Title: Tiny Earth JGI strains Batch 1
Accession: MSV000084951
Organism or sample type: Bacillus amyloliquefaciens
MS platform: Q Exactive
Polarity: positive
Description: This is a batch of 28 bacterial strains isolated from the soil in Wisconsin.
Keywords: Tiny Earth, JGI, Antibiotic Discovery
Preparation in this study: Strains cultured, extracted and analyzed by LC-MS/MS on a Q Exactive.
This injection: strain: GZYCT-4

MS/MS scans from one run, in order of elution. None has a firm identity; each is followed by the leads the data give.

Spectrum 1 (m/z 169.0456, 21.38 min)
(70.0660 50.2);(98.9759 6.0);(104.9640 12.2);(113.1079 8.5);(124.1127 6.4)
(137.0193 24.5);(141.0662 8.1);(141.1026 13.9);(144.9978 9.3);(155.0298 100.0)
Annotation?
Mass differences fit CH4O to 137.0193.

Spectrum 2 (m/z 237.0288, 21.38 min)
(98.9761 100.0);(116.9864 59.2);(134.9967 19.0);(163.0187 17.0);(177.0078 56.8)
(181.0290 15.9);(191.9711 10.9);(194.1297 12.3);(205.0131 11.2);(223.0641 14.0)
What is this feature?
Likely calcium adduct ion: CaC7H12NO4Na+. Confidence 0.77.

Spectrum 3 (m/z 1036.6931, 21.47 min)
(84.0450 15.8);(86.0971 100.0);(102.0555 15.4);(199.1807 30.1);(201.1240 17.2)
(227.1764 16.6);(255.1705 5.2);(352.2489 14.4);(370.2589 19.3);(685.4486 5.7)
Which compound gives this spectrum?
Likely formula C53H93N7O13 ([M+H]+, ion C53H94N7O13+). Confidence 0.96.
Possible structures for C53H93N7O13 [M+H]+ (probability): Surfactin C, CC(C)CCCCCCCCCC1CC(O)=NC(CCC(=O)O)C(O)=NC(CC(C)C)C(O)=NC(CC(C)C)C(O)=NC(C(C)C)C(O)=NC(CC(=O)O)C(O)=NC(CC(C)C)C(O)=NC(CC(C)C)C(=O)O1, p=0.30 | CCCCCCCCCCCCC1CC(=O)NC(CCC(=O)O)C(=O)NC(CC(C)C)C(=O)NC(CC(C)C)C(=O)NC(C(C)C)C(=O)NC(CC(=O)O)C(=O)NC(CC(C)C)C(=O)NC(CC(C)C)C(=O)O1, p=0.08 | CCC(C)CCCCCCCCC1CC(O)=NC(CCC(=O)O)C(O)=NC(CC(C)C)C(O)=NC(CC(C)C)C(O)=NC(C(C)C)C(O)=NC(CC(=O)O)C(O)=NC(CC(C)C)C(O)=NC(CC(C)C)C(=O)O1, p=0.07 | CCC(C)CCCCCCCCC1CC(=O)NC(CCC(=O)O)C(=O)NC(CC(C)C)C(=O)NC(CC(C)C)C(=O)NC(C(C)C)C(=O)NC(CC(=O)O)C(=O)NC(CC(C)C)C(=O)NC(C(C)CC)C(=O)O1, p=0.05 | [Ile7]-surfactin, CCC(C)C1NC(=O)C(CC(C)C)NC(=O)C(CC(=O)O)NC(=O)C(C(C)C)NC(=O)C(CC(C)C)NC(=O)C(CC(C)C)NC(=O)C(CCC(=O)O)NC(=O)CC(CCCCCCCCCC(C)C)OC1=O, p=0.04 | not listed, p=0.46
Fragment ions: 370.2589 C18H34N4O4+• | 352.2489 C20H34NO4+ | 255.1705 C13H23N2O3+ | 227.1764 C12H23N2O2+ | 201.1240 C9H17N2O3+ | 199.1807 C11H23N2O+ | 102.0555 C4H8NO2+ | 86.0971 C5H12N+ | 84.0450 C4H6NO+

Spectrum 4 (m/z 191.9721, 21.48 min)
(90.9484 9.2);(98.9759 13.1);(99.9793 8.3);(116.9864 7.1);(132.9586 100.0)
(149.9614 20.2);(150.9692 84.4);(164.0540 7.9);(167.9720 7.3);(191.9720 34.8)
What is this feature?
Likely inorganic or metal-containing ion. Confidence 0.80.

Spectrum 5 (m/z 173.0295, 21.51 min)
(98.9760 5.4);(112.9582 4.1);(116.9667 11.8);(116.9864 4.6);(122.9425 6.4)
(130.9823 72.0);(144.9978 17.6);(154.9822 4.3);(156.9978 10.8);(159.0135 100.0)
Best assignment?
Likely magnesium adduct ion: MgC4H6N4ONa+. Confidence 0.83.

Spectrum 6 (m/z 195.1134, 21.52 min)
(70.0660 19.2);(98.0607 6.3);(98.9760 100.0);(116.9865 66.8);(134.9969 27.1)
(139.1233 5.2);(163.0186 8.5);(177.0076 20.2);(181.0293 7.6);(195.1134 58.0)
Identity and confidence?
Ion formula probably C10H15N2O2+. Much of the strong signal is not assigned to this ion.

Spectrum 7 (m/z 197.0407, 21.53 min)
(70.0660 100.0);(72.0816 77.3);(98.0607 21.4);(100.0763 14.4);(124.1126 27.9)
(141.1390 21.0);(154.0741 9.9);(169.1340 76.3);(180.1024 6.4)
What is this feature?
Likely inorganic or metal-containing ion. A better scan would help confirm this. Confidence 0.78.

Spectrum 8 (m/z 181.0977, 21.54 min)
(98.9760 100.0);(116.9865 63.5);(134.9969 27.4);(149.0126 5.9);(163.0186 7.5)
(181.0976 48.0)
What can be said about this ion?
Ion formula probably C9H13N2O2+. This spectrum alone may not be enough to confirm it. Much of the strong signal is not assigned to this ion.

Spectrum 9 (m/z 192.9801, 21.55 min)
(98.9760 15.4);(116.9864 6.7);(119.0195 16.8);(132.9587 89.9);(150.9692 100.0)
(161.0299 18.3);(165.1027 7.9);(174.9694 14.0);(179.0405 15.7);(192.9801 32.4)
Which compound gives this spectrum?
Likely iron adduct ion: FeC4H9O5+. Confidence 0.91.

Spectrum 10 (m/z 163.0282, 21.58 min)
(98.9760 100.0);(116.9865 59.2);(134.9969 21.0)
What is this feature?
Likely inorganic or metal-containing ion. Confidence 0.80.

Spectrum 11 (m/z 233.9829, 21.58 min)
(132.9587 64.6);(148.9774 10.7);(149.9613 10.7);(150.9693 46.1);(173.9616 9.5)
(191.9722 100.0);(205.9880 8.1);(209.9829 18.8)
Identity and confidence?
Likely inorganic or metal-containing ion. Confidence 0.80.

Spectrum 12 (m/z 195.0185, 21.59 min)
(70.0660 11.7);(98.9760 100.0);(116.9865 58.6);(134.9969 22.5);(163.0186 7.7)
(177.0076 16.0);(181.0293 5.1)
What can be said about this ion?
Likely calcium adduct ion: CaC4H11O6+. Confidence 0.76.

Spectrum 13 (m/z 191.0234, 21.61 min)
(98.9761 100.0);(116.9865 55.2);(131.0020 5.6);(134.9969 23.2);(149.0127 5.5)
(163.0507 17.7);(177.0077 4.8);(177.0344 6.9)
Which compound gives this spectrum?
Likely calcium adduct ion: CaC5H11O5+. Confidence 0.88.

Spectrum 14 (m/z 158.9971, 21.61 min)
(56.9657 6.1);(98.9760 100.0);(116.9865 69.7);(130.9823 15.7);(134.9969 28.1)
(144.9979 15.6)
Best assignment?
Likely inorganic or metal-containing ion. Confidence 0.80.

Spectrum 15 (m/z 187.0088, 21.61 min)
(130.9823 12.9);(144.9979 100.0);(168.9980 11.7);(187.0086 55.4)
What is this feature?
Likely inorganic or metal-containing ion. A better scan would help confirm this. Confidence 0.78.
